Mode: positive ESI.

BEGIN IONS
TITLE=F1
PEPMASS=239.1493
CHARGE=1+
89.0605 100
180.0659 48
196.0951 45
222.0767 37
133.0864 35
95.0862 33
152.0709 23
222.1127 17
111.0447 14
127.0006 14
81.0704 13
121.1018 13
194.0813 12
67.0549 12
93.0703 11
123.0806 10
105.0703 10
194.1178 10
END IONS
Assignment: Ion C10H23O6+, likely [M+H]+ of C10H22O6; structure open. Estimated probability 0.76. Retention 406 s.
Ranked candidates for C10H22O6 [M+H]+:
31% pentaethylene glycol, OCCOCCOCCOCCOCCO
69% none of these
Fragment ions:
m/z 67.0549 C5H7+
m/z 81.0704 C6H9+
m/z 89.0605 C4H9O2+
m/z 93.0703 C7H9+
m/z 95.0862 C7H11+
m/z 105.0703 C8H9+
m/z 111.0447 C6H7O2+
m/z 121.1018 C9H13+
m/z 123.0806 C8H11O+
m/z 133.0864 C6H13O3+

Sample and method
Source: Cyrtopodium glutiniferum
Acquired on: Q Exactive Plus
Preparation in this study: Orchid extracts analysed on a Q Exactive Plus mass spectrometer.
Project: Cyrtopodium glutiniferum Atlantic Forest
